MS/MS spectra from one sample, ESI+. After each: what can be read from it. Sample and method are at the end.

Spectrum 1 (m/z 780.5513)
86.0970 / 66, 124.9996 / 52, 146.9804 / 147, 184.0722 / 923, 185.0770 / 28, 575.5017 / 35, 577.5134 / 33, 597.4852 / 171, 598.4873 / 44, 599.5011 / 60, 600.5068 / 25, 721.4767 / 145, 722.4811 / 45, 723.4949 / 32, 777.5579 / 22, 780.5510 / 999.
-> Best ion formula, uncertain: C42H80NNaO8P+. Likely class: Glycerophospholipids. Elutes at 541 s.
Peak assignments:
- 86.0970 C5H12N+
- 146.9804 C2H5NaO4P+
- 721.4767 C39H71NaO8P+ (loss of C3H9N)
- 780.5510 precursor

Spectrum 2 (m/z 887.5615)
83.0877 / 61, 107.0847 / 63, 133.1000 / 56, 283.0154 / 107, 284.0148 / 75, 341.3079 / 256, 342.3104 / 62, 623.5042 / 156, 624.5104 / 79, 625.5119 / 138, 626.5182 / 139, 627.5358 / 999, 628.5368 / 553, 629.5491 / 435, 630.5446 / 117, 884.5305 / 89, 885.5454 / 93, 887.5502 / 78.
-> C47H84O13P+; most likely C47H83O13P as [M+H]+. No structure assigned. Likely class: Glycerophospholipids. Elutes at 544 s.
Peak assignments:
- 107.0847 C8H11+
- 133.1000 C10H13+
- 283.0154 C15H8O4P+
- 627.5358 C41H71O4+
- 628.5368 C41H72O4+•
- 629.5491 C41H73O4+

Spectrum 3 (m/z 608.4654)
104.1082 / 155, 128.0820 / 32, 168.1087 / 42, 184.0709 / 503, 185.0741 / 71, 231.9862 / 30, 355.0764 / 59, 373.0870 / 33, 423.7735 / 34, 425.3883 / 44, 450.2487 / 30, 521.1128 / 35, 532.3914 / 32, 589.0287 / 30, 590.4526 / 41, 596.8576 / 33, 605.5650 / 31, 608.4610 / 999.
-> The ion is C32H67NO7P+. This scan alone may not settle the call. Elutes at 557 s.

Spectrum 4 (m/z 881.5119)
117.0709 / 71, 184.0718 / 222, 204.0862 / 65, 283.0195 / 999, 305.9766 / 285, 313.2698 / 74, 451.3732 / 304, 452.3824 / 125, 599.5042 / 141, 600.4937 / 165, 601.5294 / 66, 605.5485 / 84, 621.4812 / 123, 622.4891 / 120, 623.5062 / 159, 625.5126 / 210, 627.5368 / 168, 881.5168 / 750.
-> Best ion formula, uncertain: C45H79NaO13P+. Likely class: Glycerophospholipids. Elutes at 571 s.
Peak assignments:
- 184.0718 C9H12O4+•
- 599.5042 C39H67O4+
- 623.5062 C34H71O9+
- 627.5368 C41H71O4+
- 881.5168 precursor

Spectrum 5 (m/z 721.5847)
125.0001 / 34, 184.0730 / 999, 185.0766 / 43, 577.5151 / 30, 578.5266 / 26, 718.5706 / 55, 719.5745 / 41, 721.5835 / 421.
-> C39H82N2O7P+; most likely C39H81N2O7P as [M+H]+. No structure assigned. Elutes at 583 s.
Peak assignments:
- 184.0730 C5H15NO4P+
- 721.5835 precursor

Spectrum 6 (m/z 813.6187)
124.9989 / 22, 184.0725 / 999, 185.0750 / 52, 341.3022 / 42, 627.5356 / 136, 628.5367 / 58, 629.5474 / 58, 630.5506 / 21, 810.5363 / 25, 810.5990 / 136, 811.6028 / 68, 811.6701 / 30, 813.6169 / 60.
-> Probably PC 38:3, C46H86NO8P, as [M+H]+. What was isolated is the M+1 isotope of that ion. Elutes at 585 s.

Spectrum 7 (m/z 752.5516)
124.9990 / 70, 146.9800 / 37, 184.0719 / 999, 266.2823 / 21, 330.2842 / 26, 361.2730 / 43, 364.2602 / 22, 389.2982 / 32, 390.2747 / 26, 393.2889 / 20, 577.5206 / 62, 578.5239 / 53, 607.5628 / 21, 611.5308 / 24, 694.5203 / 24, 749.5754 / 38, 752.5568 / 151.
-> Best ion formula, uncertain: C43H79NO7P+. This scan alone may not settle the call. Elutes at 585 s.
Peak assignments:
- 124.9990 C2H6O4P+
- 184.0719 C5H15NO4P+
- 361.2730 C23H37O3+
- 752.5568 precursor

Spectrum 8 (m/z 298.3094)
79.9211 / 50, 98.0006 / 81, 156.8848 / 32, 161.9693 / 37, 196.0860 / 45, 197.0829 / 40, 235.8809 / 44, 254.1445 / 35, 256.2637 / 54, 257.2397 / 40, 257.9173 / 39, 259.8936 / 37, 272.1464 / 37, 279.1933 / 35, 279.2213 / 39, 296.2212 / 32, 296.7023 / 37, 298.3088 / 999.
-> Best ion formula, uncertain: C19H40NO+. Elutes at 592 s.

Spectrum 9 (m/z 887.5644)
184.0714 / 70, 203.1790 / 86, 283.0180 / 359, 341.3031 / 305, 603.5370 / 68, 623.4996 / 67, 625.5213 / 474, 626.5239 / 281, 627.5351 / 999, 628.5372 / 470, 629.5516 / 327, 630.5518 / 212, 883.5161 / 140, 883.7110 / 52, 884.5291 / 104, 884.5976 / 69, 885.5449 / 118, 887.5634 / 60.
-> Probably PI 38:4, C47H83O13P, as [M+H]+. This scan alone may not settle the call. Elutes at 606 s.
Peak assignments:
- 203.1790 C15H23+
- 341.3031 C21H41O3+
- 625.5213 C41H69O4+
- 626.5239 C41H70O4+•
- 627.5351 C41H71O4+
- 629.5516 C41H73O4+
- 887.5634 precursor

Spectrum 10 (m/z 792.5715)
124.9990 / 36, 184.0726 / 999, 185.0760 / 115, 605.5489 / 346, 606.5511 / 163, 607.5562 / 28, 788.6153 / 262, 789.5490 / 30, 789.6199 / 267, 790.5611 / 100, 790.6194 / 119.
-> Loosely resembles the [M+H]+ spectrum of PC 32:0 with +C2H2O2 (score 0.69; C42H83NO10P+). Elutes at 610 s.

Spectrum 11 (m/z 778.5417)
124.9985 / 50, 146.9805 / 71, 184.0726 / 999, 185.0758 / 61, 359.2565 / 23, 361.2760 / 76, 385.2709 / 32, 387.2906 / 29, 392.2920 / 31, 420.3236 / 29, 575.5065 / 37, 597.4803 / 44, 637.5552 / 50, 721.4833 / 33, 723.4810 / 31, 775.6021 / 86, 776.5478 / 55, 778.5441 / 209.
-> Probably PC 36:6, C44H76NO8P, as [M+H]+. Elutes at 614 s.
Peak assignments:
- 124.9985 C2H6O4P+
- 184.0726 C5H15NO4P+
- 637.5552 C43H73O3+
- 778.5441 precursor

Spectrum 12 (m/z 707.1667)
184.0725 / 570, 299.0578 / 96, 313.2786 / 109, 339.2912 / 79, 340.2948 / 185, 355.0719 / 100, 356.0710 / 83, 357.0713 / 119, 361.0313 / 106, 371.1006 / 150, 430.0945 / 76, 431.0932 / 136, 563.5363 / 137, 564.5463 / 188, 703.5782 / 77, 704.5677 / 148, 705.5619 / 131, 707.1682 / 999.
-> No annotation. Elutes at 619 s.

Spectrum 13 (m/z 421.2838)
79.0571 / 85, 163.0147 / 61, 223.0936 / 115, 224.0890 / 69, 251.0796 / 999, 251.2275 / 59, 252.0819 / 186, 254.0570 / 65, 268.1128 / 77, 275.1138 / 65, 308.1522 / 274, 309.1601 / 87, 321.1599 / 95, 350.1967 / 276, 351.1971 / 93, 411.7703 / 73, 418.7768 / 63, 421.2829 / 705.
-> C27H37N2O2+; most likely C27H36N2O2 as [M+H]+. No structure assigned. Likely class: Anthracenes. Elutes at 621 s.
Candidates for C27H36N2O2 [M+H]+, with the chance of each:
- 1-(2-ethylhexylamino)-4-(pentylamino)anthracene-9,10-dione, CCCCCNc1ccc(NCC(CC)CCCC)c2c1C(=O)c1ccccc1C2=O, p=19%
- CCCCC(CC)CNc1ccc(NCCC(C)C)c2c1C(=O)c1ccccc1C2=O, p=17%
- not listed, p=64%
Peak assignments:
- 251.0796 C15H11N2O2+
- 308.1522 C19H20N2O2+•
- 309.1601 C19H21N2O2+
- 321.1599 C20H21N2O2+
- 350.1967 C22H26N2O2+•
- 421.2829 precursor

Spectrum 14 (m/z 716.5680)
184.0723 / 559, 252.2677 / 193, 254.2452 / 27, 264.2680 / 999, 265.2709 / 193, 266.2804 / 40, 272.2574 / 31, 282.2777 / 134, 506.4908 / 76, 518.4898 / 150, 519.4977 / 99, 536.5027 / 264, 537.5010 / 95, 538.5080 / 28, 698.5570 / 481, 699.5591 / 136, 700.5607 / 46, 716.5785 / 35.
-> Precursor loses H2O to 698.5570, C6H12O6 to 536.5027. Elutes at 624 s.

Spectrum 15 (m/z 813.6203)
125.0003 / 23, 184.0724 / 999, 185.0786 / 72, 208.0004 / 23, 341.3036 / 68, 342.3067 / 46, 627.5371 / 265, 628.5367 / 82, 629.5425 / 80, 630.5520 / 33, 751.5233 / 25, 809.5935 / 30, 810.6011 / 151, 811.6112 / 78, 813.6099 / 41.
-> Probably PC 38:3, C46H86NO8P, as [M+H]+. What was isolated is the M+1 isotope of that ion. Elutes at 642 s.

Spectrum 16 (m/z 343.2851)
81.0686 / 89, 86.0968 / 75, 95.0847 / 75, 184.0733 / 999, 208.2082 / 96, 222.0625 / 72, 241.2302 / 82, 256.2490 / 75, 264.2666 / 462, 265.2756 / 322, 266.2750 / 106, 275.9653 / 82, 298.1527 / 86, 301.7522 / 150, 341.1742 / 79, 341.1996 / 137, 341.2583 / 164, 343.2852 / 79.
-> Fragments with one fitting formula: 95.0847 C7H11+, 86.0968 C5H12N+. Elutes at 643 s.

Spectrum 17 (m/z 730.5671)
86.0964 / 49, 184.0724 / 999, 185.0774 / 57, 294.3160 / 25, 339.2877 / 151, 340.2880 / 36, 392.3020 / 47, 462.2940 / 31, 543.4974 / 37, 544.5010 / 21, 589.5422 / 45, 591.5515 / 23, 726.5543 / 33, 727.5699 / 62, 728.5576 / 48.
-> Best ion formula, uncertain: C41H81NO7P+. Elutes at 643 s.
Peak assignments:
- 86.0964 C5H12N+
- 184.0724 C5H15NO4P+
- 339.2877 C21H39O3+

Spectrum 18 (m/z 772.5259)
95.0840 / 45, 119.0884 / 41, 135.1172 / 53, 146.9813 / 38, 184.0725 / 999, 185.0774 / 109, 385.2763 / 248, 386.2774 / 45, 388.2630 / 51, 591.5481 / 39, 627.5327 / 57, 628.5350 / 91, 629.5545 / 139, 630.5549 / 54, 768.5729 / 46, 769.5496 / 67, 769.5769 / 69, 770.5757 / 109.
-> Best ion formula, uncertain: C45H75NO7P+. Likely class: Glycerophospholipids. Elutes at 647 s.
Peak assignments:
- 95.0840 C7H11+
- 135.1172 C10H15+
- 184.0725 C5H15NO4P+
- 385.2763 C28H35N+•
- 388.2630 C27H34NO+
- 627.5327 C41H71O4+
- 629.5545 C44H71NO+•

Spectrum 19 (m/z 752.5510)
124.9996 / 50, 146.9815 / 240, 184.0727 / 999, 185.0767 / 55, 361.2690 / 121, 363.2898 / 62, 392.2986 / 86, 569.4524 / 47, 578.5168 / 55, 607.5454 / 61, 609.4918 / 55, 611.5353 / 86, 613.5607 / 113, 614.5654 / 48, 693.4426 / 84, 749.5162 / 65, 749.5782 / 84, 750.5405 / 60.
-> Candidate ion formulas, none certain: C41H80NNaO7P+ (score 0.10, explains 86%). Elutes at 656 s.

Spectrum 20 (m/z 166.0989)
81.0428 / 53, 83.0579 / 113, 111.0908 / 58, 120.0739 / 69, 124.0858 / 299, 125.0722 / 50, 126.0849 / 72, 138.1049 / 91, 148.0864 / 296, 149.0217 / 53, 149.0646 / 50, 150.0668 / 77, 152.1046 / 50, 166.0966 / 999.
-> Precursor loses CO to 138.1049. Elutes at 658 s.

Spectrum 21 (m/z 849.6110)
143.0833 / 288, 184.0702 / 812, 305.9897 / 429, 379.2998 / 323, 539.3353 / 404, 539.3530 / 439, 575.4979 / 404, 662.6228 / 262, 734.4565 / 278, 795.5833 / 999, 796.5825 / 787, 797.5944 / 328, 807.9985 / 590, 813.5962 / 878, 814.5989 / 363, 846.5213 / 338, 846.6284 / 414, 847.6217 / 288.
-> Best ion formula, uncertain: C48H86N2O8P+. Elutes at 675 s.

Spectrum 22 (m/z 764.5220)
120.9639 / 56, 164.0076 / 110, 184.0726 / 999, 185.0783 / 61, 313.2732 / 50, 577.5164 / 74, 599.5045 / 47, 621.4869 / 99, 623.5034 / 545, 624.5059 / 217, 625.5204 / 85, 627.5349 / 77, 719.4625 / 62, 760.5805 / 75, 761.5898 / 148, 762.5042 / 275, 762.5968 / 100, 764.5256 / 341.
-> Best ion formula, uncertain: C43H75NO8P+. Likely class: Glycerophospholipids. Elutes at 684 s.
Peak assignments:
- 184.0726 C5H15NO4P+
- 313.2732 C19H37O3+
- 577.5164 C37H69O4+
- 623.5034 C41H67O4+
- 625.5204 C41H69O4+
- 627.5349 C41H71O4+
- 719.4625 C41H68O8P+ (loss of C2H7N)
- 764.5256 precursor

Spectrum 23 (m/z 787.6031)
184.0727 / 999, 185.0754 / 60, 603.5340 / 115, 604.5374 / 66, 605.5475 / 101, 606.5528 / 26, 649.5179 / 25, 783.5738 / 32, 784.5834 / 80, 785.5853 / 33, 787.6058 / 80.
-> The ion is C44H85NO8P+. Likely class: Glycerophospholipids. What was isolated is the M+1 isotope of that ion. Elutes at 688 s.

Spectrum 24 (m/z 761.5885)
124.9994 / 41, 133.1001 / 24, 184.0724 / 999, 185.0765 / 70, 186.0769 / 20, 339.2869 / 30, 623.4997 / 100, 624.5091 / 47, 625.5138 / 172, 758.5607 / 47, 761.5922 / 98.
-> Probably PC 34:1, C42H82NO8P, as [M+H]+. What was isolated is the M+1 isotope of that ion. Elutes at 698 s.

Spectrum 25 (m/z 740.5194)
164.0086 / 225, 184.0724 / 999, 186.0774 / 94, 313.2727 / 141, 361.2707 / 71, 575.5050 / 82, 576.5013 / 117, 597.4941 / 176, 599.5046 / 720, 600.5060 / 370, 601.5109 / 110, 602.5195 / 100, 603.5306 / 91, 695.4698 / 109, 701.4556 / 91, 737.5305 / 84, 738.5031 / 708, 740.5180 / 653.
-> Best ion formula, uncertain: C41H75NO8P+. Likely class: Glycerophospholipids. Elutes at 707 s.
Peak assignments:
- 184.0724 C5H15NO4P+
- 313.2727 C19H37O3+
- 361.2707 C23H37O3+
- 599.5046 C39H67O4+
- 600.5060 C35H71NO4P+
- 603.5306 C39H71O4+
- 740.5180 precursor

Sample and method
Organism: Mus musculus
MS platform: Bruker impact HD (Q-TOF)
Study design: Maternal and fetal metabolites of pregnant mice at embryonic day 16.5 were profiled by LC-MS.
Time: embryonic day 16.5
Project: Maternal and fetal metabolites GF/SPF E16.5 (mouse)
MassIVE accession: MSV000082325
